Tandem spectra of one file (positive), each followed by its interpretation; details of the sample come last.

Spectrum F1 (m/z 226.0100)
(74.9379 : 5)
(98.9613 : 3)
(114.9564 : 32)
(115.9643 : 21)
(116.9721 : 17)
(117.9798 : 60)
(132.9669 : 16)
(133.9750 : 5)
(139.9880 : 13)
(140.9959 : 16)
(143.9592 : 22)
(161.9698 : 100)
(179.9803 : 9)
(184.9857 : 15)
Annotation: Reads as inorganic or metal-containing ion. Retention 5.9 min.

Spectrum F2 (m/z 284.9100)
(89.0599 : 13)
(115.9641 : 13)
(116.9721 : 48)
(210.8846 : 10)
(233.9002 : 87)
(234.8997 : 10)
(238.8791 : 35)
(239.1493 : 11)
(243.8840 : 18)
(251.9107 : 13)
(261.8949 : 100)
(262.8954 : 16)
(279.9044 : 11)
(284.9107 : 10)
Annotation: Reads as inorganic or metal-containing ion. Retention 5.9 min.

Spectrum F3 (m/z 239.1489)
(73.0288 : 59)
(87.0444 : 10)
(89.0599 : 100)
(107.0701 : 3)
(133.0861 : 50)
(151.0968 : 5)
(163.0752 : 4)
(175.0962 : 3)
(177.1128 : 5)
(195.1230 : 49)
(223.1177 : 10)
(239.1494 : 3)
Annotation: [M+H]+ of C10H22O6, probably pentaethylene glycol, OCCOCCOCCOCCOCCO. Class: Organooxygen compounds. Retention 6.0 min.
Structure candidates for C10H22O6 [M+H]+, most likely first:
  pentaethylene glycol, OCCOCCOCCOCCOCCO (0.88)
  not listed (0.12)
Annotated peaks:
  m/z 73.0288 C3H5O2+ (C7H18O4 lost)
  m/z 87.0444 C4H7O2+ (C6H16O4 lost)
  m/z 89.0599 C4H9O2+ from *CCOCCO
  m/z 133.0861 C6H13O3+ from *CCOCCOCCO
  m/z 151.0968 C6H15O4+ from *OCCOCCOCCO
  m/z 177.1128 C8H17O4+ from *CCOCCOCCOCCO
  m/z 195.1230 C8H19O5+ (C2H4O lost)
  m/z 223.1177 C9H19O6+ (CH4 lost)
  m/z 239.1494 C10H23O6+ precursor

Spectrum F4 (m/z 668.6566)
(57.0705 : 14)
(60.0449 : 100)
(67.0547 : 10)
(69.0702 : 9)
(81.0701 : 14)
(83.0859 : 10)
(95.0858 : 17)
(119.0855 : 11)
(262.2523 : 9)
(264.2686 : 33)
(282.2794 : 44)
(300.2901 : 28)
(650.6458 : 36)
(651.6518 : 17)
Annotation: Probably Cer 42:0;O3, C42H85NO4, as [M+H]+. Retention 6.0 min.
Annotated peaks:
  m/z 57.0705 C4H9+
  m/z 60.0449 C2H6NO+
  m/z 67.0547 C5H7+
  m/z 69.0702 C5H9+
  m/z 81.0701 C6H9+
  m/z 83.0859 C6H11+
  m/z 95.0858 C7H11+
  m/z 119.0855 C9H11+
  m/z 262.2523 C18H32N+
  m/z 264.2686 C18H34N+
  m/z 282.2794 C18H36NO+
  m/z 300.2901 C18H38NO2+
  m/z 650.6458 C42H84NO3+ (H2O lost)

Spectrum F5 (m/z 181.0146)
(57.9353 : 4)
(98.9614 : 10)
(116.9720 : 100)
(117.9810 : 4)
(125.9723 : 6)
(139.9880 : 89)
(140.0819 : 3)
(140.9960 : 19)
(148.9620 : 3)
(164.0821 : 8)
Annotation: Reads as inorganic or metal-containing ion. Retention 6.0 min.

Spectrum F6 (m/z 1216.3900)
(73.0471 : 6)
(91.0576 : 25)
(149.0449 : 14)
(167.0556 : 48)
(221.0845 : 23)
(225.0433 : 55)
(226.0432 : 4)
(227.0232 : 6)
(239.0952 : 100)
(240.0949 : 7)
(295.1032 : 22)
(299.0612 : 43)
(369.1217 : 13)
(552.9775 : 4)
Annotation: Reads as siloxane background ion. Retention 6.0 min.

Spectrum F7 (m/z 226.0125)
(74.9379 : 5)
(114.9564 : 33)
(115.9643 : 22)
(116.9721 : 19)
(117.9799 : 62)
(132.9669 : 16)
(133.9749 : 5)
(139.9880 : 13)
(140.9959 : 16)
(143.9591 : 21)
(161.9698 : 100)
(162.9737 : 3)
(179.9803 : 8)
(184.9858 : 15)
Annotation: Reads as inorganic or metal-containing ion. Retention 6.1 min.

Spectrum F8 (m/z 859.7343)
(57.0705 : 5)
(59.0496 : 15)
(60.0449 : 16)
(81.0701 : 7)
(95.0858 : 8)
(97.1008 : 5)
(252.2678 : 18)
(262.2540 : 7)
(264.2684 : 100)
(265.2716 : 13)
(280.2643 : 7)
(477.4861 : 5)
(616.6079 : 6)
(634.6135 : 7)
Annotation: Probably HexCer 43:1;O3, C49H95NO9, as [M+NH4]+. Retention 6.1 min.
Annotated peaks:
  m/z 57.0705 C4H9+
  m/z 59.0496 C3H7O+
  m/z 60.0449 C2H6NO+
  m/z 81.0701 C6H9+
  m/z 95.0858 C7H11+
  m/z 97.1008 C7H13+
  m/z 252.2678 C17H34N+
  m/z 262.2540 C18H32N+
  m/z 264.2684 C18H34N+
  m/z 280.2643 C18H34NO+
  m/z 634.6135 C41H80NO3+

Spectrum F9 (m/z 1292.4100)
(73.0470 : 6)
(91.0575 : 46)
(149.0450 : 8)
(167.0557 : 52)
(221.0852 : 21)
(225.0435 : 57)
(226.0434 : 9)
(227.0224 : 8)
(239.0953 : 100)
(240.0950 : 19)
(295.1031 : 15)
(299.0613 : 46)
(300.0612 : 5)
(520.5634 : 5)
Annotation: Reads as siloxane background ion. Retention 6.1 min.

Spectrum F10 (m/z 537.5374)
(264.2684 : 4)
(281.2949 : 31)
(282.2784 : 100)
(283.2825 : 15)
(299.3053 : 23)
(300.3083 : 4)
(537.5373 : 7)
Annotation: Tentatively N-[2-(hexadecanoylamino)ethyl]hexadecanamide, CCCCCCCCCCCCCCCC(=O)NCCNC(=O)CCCCCCCCCCCCCCC or a related isomer (C34H68N2O2, [M+H]+). Class: Fatty Acyls. Retention 6.1 min.
Structure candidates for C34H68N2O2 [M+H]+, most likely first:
  N-[2-(hexadecanoylamino)ethyl]hexadecanamide, CCCCCCCCCCCCCCCC(=O)NCCNC(=O)CCCCCCCCCCCCCCC (0.68)
  not listed (0.32)
Annotated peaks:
  m/z 281.2949 C18H37N2+
  m/z 282.2784 C18H36NO+
  m/z 299.3053 C18H39N2O+
  m/z 537.5373 C34H69N2O2+ precursor

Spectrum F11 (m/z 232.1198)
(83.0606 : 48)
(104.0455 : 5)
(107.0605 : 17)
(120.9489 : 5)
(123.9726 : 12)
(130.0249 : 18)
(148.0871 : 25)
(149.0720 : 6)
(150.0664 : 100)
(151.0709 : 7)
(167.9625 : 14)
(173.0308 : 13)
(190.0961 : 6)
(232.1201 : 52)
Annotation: Likely formula C11H13N5O ([M+H]+, ion C11H14N5O+). Retention 6.1 min.
Annotated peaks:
  m/z 83.0606 C4H7N2+ (C7H7N3O lost)
  m/z 107.0605 C6H7N2+ (C5H7N3O lost)
  m/z 148.0871 C8H10N3+ (C3H4N2O lost)
  m/z 149.0720 C8H9N2O+ (C3H5N3 lost)
  m/z 150.0664 C7H8N3O+ (C4H6N2 lost)
  m/z 232.1201 C11H14N5O+ precursor

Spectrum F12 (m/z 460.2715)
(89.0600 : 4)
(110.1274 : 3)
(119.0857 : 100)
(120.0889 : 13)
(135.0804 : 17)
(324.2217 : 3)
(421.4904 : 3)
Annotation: Low-mass fragments fit 119.0857 C9H11+. Retention 6.1 min.

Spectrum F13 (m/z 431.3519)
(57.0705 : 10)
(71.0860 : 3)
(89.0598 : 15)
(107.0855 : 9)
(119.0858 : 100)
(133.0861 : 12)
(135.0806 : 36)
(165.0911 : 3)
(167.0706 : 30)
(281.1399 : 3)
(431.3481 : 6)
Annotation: Likely formula C28H46O3 ([M+H]+, ion C28H47O3+). Retention 6.1 min.
Structure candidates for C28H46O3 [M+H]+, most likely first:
  CC(=CCC1=C(O)C(C)=C(C)C(=O)C1=O)CCCC(C)CCCC(C)CCCC(C)C (0.14)
  COC1=CC(=O)C(C)=C(CC=C(C)CCCC(C)CCCC(C)CCCC(C)C)C1=O (in silico) (0.06)
  COC1=C(CC=C(C)CCCC(C)CCCC(C)CCCC(C)C)C(=O)C(C)=CC1=O (0.04)
  not listed (0.76)
Annotated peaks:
  m/z 57.0705 C4H9+
  m/z 107.0855 C8H11+
  m/z 119.0858 C9H11+
  m/z 135.0806 C9H11O+
  m/z 167.0706 C9H11O3+
  m/z 431.3481 C28H47O3+ precursor

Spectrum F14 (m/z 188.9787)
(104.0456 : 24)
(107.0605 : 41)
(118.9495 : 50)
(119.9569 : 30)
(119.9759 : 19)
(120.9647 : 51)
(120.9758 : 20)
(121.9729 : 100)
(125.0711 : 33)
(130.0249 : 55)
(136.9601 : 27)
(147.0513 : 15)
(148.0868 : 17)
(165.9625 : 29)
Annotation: Unknown. Retention 6.2 min.

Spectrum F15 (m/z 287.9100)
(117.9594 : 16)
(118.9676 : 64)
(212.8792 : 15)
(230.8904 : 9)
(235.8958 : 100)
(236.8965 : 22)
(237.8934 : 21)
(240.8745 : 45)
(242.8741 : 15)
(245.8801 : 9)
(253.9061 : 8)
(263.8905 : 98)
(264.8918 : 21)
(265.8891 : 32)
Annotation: Reads as inorganic or metal-containing ion. Retention 6.2 min.

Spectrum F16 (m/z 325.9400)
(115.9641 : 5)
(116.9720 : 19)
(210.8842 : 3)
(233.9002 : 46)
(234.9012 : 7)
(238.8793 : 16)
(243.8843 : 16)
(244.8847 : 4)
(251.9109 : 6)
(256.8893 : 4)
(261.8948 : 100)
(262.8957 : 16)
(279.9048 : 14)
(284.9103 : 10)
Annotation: Reads as inorganic or metal-containing ion. Retention 6.2 min.

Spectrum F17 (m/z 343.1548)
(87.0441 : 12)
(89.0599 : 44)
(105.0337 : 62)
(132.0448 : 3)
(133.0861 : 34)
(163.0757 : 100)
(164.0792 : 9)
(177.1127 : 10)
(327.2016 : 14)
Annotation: Tentatively Di(propylene glycol) dibenzoate, CC(COCC(C)OC(=O)c1ccccc1)OC(=O)c1ccccc1 (C20H22O5, [M+H]+). Class: Benzene and substituted derivatives. Retention 6.2 min.
Structure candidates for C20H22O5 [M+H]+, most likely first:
  Di(propylene glycol) dibenzoate, CC(COCC(C)OC(=O)c1ccccc1)OC(=O)c1ccccc1 (0.57)
  2-(2-benzoyloxypropoxy)propyl benzoate, CC(COC(=O)c1ccccc1)OCC(C)OC(=O)c1ccccc1 (0.11)
  3-(3-benzoyloxypropoxy)propyl benzoate, O=C(OCCCOCCCOC(=O)c1ccccc1)c1ccccc1 (0.10)
  2-(1-benzoyloxypropan-2-yloxy)propyl benzoate, CC(COC(=O)c1ccccc1)OC(C)COC(=O)c1ccccc1 (0.09)
  not listed (0.13)
Annotated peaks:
  m/z 87.0441 C4H7O2+
  m/z 105.0337 C7H5O+
  m/z 163.0757 C10H11O2+ (C10H12O3 lost)

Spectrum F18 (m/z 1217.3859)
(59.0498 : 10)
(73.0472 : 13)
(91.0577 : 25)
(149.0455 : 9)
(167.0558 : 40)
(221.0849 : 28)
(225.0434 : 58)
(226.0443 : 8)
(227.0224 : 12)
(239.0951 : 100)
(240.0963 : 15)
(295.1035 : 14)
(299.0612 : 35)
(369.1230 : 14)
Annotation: Reads as siloxane background ion. Retention 6.2 min.

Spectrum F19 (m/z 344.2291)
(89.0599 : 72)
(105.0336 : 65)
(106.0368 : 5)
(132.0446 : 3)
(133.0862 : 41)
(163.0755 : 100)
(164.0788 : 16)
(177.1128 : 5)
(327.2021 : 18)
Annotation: [M+NH4]+ of C14H30O8, probably heptaethylene glycol, OCCOCCOCCOCCOCCOCCOCCO. Class: Organooxygen compounds. Retention 6.2 min.
Structure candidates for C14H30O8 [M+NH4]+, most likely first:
  heptaethylene glycol, OCCOCCOCCOCCOCCOCCOCCO (0.89)
  not listed (0.11)
Annotated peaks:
  m/z 89.0599 C4H9O2+ from *CCOCCO
  m/z 105.0336 C7H5O+
  m/z 133.0862 C6H13O3+ from *CCOCCOCCO
  m/z 163.0755 C10H11O2+ (C4H23NO6 lost)
  m/z 177.1128 C8H17O4+ from *CCOCCOCCOCCO
  m/z 327.2021 C14H31O8+ (NH3 lost)

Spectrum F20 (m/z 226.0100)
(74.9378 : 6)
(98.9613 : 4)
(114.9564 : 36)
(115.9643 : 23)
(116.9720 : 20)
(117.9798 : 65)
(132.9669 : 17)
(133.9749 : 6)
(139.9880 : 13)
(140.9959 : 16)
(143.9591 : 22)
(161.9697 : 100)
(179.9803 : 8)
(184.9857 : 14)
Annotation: Reads as inorganic or metal-containing ion. Retention 6.2 min.

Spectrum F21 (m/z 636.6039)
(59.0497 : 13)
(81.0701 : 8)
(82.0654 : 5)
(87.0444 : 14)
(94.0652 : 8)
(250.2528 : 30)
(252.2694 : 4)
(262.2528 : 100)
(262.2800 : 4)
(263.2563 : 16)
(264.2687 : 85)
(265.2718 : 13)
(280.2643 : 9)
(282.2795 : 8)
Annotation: Low-mass fragments fit 94.0652 C6H8N+, 87.0444 C4H7O2+, 81.0701 C6H9+, 59.0497 C3H7O+. Ranked ion formulas (unconfirmed): C39H78N3O3+, score 0.24. Retention 6.3 min.

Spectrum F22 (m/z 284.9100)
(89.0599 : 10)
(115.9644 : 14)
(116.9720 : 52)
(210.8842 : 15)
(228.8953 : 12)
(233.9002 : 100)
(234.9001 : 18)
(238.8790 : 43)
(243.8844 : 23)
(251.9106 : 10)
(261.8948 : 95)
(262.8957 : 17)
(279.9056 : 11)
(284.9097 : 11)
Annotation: Reads as inorganic or metal-containing ion. Retention 6.3 min.

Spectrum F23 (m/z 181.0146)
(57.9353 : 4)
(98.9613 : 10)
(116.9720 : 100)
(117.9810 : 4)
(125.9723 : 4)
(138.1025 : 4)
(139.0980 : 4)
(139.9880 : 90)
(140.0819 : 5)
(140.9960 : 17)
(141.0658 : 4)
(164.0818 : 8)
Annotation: Reads as nickel adduct ion (NiC6H9N3+). Retention 6.3 min.

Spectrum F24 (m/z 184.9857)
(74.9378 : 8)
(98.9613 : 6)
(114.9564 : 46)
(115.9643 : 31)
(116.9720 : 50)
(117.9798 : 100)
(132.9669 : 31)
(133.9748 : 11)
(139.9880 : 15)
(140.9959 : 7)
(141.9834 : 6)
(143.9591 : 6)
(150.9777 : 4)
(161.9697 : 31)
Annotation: Reads as inorganic or metal-containing ion. Retention 6.4 min.

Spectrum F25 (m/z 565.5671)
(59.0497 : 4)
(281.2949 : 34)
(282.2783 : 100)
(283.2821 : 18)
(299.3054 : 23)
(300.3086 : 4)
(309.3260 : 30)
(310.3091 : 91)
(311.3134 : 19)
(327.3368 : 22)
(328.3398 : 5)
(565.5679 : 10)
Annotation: [M+H]+ of C36H72N2O2; probably N-[2-(hexadecanoylamino)ethyl]octadecanamide, CCCCCCCCCCCCCCCCCC(=O)NCCNC(=O)CCCCCCCCCCCCCCC or a near isomer. Class: Fatty Acyls. Retention 6.4 min.
Structure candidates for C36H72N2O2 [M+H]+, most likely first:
  N-[2-(hexadecanoylamino)ethyl]octadecanamide, CCCCCCCCCCCCCCCCCC(=O)NCCNC(=O)CCCCCCCCCCCCCCC (0.73)
  not listed (0.27)
Annotated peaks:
  m/z 59.0497 C3H7O+
  m/z 281.2949 C18H37N2+
  m/z 282.2783 C18H36NO+
  m/z 299.3054 C18H39N2O+
  m/z 309.3260 C20H41N2+
  m/z 310.3091 C20H40NO+
  m/z 327.3368 C20H43N2O+
  m/z 565.5679 C36H73N2O2+ precursor

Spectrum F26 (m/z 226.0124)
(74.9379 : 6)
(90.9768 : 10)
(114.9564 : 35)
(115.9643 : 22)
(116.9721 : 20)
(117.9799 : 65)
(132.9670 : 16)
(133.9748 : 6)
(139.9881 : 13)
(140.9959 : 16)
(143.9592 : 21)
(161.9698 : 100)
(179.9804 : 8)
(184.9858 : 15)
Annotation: Reads as inorganic or metal-containing ion. Retention 6.4 min.

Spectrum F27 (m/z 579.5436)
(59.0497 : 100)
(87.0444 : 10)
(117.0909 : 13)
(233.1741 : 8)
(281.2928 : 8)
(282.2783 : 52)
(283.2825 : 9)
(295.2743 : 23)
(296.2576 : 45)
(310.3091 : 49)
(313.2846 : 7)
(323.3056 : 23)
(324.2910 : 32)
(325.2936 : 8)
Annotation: Ion formula probably C36H71N2O3+. A better scan would help confirm this. Retention 6.4 min.
Annotated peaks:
  m/z 59.0497 C3H7O+
  m/z 87.0444 C4H7O2+
  m/z 117.0909 C6H13O2+
  m/z 282.2783 C18H36NO+
  m/z 295.2743 C18H35N2O+
  m/z 296.2576 C18H34NO2+
  m/z 310.3091 C20H40NO+
  m/z 313.2846 C18H37N2O2+
  m/z 323.3056 C20H39N2O+
  m/z 324.2910 C20H38NO2+

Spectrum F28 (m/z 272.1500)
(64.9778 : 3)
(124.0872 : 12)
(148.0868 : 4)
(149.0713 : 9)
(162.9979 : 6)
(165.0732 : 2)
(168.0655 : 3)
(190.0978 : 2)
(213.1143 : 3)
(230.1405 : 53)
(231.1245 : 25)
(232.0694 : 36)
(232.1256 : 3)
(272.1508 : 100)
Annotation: Ion formula probably C14H18N5O+. This ion alone may not settle the call. Retention 6.4 min.
Annotated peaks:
  m/z 124.0872 C6H10N3+ (C8H8N2O lost)
  m/z 148.0868 C8H10N3+ (C6H8N2O lost)
  m/z 149.0713 C8H9N2O+ (C6H9N3 lost)
  m/z 213.1143 C12H13N4+ (C2H5NO lost)
  m/z 230.1405 C12H16N5+ (C2H2O lost)
  m/z 231.1245 C12H15N4O+ (C2H3N lost)
  m/z 272.1508 C14H18N5O+ precursor

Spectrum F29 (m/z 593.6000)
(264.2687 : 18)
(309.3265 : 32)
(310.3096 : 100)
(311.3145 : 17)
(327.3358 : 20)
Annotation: [M+H]+ of C38H76N2O2; probably CCCCCCCCCCCCCCCCCC(=O)NCCNC(=O)CCCCCCCCCCCCCCCCC or a near isomer. Class: Fatty Acyls. Retention 6.4 min.
Structure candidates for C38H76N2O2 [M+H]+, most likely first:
  CCCCCCCCCCCCCCCCCC(=O)NCCNC(=O)CCCCCCCCCCCCCCCCC (0.75)
  not listed (0.25)
Annotated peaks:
  m/z 264.2687 C18H34N+
  m/z 309.3265 C20H41N2+
  m/z 310.3096 C20H40NO+
  m/z 327.3358 C20H43N2O+

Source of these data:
Organism: Homo sapiens
Mass spectrometer: Q Exactive
Sample: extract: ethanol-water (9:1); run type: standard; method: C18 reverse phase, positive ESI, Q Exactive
